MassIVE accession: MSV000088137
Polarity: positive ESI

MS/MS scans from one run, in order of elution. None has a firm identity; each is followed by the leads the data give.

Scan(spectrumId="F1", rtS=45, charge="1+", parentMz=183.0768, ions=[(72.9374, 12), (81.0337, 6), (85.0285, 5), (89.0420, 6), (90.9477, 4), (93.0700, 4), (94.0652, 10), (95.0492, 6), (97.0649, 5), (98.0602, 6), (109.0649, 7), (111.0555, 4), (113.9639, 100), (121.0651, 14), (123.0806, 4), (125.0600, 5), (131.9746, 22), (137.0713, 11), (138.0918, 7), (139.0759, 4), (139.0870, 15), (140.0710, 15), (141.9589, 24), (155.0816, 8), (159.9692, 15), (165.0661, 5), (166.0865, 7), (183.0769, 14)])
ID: Losses from the precursor: HNCO to 140.0710, CO2 to 139.0870, CH2O2 to 137.0713. The ion is C8H11N2O3+. This ion alone may not settle the call. Some main peaks are unassigned, so the spectrum may be mixed.

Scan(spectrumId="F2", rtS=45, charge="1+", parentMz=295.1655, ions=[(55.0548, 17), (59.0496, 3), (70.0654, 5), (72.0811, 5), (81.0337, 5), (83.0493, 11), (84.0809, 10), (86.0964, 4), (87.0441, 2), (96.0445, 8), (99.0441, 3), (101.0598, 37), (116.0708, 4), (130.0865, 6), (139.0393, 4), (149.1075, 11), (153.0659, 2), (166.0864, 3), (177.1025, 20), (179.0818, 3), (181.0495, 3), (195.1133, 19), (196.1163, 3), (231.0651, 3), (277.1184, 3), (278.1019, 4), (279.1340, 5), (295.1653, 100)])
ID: Losses from the precursor: C6H10O4 to 149.1075. Fragment formulas: 177.1025 C10H13N2O+, 101.0598 C5H9O2+. Tentative composition C15H23N2O4+.

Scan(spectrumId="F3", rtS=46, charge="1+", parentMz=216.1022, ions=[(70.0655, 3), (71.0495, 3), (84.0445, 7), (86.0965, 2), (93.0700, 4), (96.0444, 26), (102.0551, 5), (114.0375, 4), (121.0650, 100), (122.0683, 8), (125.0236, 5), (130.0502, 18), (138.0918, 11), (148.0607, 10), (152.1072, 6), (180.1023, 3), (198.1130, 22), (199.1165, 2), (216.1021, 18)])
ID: Main product ions: 121.0650 C8H9O+, 96.0444 C5H6NO+. Tentative composition C13H14NO2+.

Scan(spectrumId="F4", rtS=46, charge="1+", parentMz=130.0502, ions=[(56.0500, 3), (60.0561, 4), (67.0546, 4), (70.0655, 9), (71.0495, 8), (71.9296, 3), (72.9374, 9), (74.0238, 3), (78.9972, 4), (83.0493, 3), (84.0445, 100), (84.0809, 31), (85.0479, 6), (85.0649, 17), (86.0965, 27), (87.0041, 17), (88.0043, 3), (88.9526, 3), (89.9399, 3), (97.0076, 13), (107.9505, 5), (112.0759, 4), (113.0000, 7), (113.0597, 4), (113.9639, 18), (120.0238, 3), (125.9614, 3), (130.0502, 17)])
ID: Losses from the precursor: CH2O2 to 84.0445. Peaks explained: 84.0445 C4H6NO+, 71.0495 C4H7O+. The ion is C5H8NO3+.

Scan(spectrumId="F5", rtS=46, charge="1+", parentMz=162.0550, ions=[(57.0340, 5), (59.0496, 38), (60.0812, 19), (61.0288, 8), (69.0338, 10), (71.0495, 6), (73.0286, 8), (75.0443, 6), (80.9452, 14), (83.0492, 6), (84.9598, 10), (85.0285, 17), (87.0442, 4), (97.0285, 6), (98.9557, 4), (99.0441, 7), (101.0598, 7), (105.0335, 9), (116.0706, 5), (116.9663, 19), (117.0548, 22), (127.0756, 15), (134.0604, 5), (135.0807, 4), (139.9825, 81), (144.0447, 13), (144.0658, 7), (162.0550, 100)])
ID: Losses from the precursor: H2O to 144.0447. The ion is C9H8NO2+. A better scan would help confirm this.

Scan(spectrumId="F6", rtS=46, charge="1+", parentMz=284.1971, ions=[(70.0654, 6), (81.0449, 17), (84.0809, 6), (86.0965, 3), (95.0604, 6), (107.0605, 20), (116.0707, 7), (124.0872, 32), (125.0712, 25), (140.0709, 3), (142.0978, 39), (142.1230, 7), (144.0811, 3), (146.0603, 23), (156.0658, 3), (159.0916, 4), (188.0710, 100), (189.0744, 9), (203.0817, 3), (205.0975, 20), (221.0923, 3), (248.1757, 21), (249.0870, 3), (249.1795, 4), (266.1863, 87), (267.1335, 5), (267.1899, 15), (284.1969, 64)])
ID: Losses from the precursor: H2O to 266.1863, 2 H2O to 248.1757. Assigned ions: 266.1863 C14H24N3O2+, 142.0978 C6H12N3O+. Ion C14H26N3O3+, likely [M+H]+ of C14H25N3O3; structure open.

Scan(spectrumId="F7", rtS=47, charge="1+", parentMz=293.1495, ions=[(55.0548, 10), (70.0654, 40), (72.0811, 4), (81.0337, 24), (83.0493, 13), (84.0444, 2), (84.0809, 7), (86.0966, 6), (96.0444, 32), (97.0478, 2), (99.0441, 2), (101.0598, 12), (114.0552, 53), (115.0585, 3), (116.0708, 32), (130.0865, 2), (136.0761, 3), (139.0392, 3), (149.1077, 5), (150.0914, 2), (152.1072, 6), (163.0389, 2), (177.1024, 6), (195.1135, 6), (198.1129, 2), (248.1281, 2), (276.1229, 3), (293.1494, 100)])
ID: Ion C15H21N2O4+, likely [M+H]+ of C15H20N2O4; structure open. A better scan would help confirm this.

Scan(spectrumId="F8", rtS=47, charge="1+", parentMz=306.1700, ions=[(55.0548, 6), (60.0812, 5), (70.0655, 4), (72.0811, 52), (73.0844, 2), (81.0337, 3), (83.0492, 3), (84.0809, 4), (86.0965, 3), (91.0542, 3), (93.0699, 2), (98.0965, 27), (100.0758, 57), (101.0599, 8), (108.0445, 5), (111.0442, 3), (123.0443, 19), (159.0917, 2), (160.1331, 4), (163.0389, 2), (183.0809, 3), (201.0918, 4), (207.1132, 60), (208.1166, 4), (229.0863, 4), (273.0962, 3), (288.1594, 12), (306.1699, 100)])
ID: Losses from the precursor: H2O to 288.1594. Peaks explained: 288.1594 C17H22NO3+, 123.0443 C7H7O2+, 101.0599 C5H9O2+, 100.0758 C5H10NO+, 98.0965 C6H12N+, 72.0811 C4H10N+. Tentative composition C17H24NO4+.

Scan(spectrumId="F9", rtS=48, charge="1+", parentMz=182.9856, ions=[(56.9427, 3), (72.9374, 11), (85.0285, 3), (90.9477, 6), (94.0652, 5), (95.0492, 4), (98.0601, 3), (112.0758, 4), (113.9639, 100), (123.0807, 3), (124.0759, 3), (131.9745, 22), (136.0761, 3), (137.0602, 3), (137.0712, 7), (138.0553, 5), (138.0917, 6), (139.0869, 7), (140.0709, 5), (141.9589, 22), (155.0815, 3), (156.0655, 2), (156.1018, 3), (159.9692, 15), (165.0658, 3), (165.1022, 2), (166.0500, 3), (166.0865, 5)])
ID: Reads as inorganic or metal-containing ion.

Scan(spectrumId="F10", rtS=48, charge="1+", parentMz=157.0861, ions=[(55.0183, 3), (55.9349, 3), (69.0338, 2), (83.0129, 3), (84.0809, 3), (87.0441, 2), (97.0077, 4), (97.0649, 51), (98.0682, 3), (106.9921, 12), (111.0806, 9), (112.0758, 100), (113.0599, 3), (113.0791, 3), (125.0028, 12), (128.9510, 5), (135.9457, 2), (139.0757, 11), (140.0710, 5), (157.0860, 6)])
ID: Losses from the precursor: H2O to 139.0757, C2H4O2 to 97.0649. Main product ions: 139.0757 C8H11O2+, 111.0806 C7H11O+, 97.0649 C6H9O+. Ion C8H13O3+, likely [M+H]+ of C8H12O3; structure open. Some main peaks are unassigned, so the spectrum may be mixed.

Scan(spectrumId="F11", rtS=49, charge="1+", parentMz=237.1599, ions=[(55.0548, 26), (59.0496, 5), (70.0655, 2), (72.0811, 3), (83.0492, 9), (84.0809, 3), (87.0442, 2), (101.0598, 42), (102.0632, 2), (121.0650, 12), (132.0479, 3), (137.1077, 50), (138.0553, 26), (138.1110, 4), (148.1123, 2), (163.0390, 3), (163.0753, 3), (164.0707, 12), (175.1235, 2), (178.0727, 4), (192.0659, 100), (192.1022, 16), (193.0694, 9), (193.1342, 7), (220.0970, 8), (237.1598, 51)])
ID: Losses from the precursor: C2H7N to 192.1022. Fragment formulas: 192.1022 C11H14NO2+, 164.0707 C9H10NO2+, 138.0553 C7H8NO2+, 137.1077 C8H13N2+, 101.0598 C5H9O2+, 55.0548 C4H7+. Tentative composition C13H21N2O2+.

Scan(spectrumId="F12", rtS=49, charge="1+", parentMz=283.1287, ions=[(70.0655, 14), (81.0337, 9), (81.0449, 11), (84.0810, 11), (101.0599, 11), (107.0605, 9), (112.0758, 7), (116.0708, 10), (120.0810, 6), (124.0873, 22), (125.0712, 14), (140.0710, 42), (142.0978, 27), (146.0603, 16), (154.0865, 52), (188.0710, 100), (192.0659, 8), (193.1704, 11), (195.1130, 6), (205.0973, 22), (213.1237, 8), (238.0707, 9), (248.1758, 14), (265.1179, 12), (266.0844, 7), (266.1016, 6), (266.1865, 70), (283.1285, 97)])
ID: Losses from the precursor: H2O to 265.1179, C5H7NO3 to 154.0865. Assigned ions: 188.0710 C11H10NO2+, 154.0865 C8H12NO2+, 140.0710 C7H10NO2+. Tentative composition C13H19N2O5+.

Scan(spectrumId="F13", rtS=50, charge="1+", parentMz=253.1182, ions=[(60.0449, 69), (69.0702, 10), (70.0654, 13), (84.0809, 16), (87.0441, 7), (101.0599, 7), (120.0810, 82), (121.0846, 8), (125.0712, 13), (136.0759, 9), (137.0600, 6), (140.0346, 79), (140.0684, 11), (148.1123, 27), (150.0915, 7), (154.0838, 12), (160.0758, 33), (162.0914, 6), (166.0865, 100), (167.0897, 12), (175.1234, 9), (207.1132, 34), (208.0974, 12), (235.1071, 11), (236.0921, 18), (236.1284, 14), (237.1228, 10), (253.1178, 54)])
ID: Losses from the precursor: NH3 to 236.0921, H2O to 235.1071, CH3NO to 208.0974, CH2O2 to 207.1132. Peaks explained: 166.0865 C9H12NO2+, 140.0346 C6H6NO3+, 120.0810 C8H10N+. [M+H]+ of C12H16N2O4; probably Ser-phe, NC(CO)C(=O)NC(Cc1ccccc1)C(=O)O or a near isomer.
Candidates for C12H16N2O4 [M+H]+, with the chance of each: Ser-phe, NC(CO)C(=O)NC(Cc1ccccc1)C(=O)O: 0.47; something else: 0.53

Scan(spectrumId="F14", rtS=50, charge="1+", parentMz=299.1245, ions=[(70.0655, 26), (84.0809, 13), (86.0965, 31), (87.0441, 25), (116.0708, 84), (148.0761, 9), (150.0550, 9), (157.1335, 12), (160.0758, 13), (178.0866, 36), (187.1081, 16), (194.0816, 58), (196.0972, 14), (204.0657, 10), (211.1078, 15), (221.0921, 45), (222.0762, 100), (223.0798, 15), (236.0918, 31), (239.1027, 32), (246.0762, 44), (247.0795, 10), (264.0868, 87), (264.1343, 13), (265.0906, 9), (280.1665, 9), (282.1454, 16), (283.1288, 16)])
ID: Losses from the precursor: H2O + NH3 to 264.0868, C2H4O2 to 239.1027. Peaks explained: 264.0868 C13H14NO5+, 222.0762 C11H12NO4+, 116.0708 C5H10NO2+. Tentative composition C13H19N2O6+.
Candidates for C13H15NO6 [M+NH4]+, with the chance of each: O=C(O)CCc1cc(O)c2n(c1=O)C(C(=O)O)CCC2: 0.16; something else: 0.84

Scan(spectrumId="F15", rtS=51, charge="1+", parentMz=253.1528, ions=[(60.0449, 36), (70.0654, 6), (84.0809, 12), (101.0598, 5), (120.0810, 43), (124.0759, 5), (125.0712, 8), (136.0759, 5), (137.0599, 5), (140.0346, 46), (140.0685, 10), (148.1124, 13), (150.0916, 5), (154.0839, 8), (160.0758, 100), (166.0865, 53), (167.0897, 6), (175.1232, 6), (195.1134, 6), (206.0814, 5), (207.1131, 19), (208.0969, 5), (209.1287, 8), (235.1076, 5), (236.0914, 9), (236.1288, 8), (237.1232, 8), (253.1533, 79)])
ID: Peaks explained: 166.0865 C9H12NO2+, 120.0810 C8H10N+, 60.0449 C2H6NO+. Ion C11H22N2NaO3+, likely [M+Na]+ of C11H22N2O3; structure open. Likely class: Carboxylic acids and derivatives.
Candidates for C11H22N2O3 [M+Na]+, with the chance of each: ValylIsoleucine, CCC(C)C(NC(=O)C(N)C(C)C)C(=O)O: 0.04; Valylleucine, CC(C)CC(NC(=O)C(N)C(C)C)C(=O)O: 0.04; H-Ile-Val-OH, CCC(C)C(N)C(=O)NC(C(=O)O)C(C)C: 0.03; Leucylvaline, CC(C)CC(N)C(=O)NC(C(=O)O)C(C)C: 0.03; something else: 0.86

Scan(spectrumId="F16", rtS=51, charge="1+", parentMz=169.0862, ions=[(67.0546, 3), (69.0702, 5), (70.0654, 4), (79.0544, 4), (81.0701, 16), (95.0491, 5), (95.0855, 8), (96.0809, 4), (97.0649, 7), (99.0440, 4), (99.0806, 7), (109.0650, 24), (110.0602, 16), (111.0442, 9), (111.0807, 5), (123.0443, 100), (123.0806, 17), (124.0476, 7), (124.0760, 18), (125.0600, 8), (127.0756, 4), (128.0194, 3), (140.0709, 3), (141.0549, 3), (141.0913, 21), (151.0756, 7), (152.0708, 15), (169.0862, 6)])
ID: Losses from the precursor: CO to 141.0913, CH2O2 to 123.0806, C2H6O to 123.0443, C2H4O2 to 109.0650. Fragments: 123.0443 C7H7O2+, 109.0650 C7H9O+. Ion C9H13O3+, likely [M+H]+ of C9H12O3; structure open.

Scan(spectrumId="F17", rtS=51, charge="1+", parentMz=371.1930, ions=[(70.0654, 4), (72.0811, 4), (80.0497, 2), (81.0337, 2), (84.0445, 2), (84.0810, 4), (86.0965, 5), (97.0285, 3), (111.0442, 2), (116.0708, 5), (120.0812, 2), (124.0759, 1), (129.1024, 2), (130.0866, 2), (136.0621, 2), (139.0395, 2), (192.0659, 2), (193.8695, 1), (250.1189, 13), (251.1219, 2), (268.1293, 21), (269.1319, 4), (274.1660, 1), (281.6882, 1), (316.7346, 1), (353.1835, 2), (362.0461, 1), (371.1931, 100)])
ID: Tentative composition C16H27N4O6+. This spectrum alone may not be enough to confirm it.

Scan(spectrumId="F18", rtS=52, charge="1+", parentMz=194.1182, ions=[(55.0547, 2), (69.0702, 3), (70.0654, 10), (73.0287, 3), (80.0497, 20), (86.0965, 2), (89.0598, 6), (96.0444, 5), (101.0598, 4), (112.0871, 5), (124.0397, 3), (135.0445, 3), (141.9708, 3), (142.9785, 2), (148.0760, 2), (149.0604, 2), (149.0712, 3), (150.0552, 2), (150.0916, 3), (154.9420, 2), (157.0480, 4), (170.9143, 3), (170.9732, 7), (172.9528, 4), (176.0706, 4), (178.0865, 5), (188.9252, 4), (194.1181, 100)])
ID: Losses from the precursor: C2H7N to 149.0604, C2H6O to 148.0760, C3H9N to 135.0445. Tentative composition C11H16NO2+. A better scan would help confirm this.

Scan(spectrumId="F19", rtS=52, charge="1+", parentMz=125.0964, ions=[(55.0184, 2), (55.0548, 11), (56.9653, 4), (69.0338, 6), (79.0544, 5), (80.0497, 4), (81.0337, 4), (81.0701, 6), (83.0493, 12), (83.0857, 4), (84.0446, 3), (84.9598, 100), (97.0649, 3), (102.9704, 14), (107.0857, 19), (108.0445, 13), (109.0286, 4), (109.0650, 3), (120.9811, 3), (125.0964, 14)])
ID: Losses from the precursor: H2O to 107.0857, C3H6 to 83.0493. Fragment formulas: 107.0857 C8H11+, 83.0493 C5H7O+, 81.0701 C6H9+, 79.0544 C6H7+, 69.0338 C4H5O+, 55.0548 C4H7+. Ion C8H13O+, likely [M+H]+ of C8H12O; structure open. Some main peaks are unassigned, so the spectrum may be mixed.
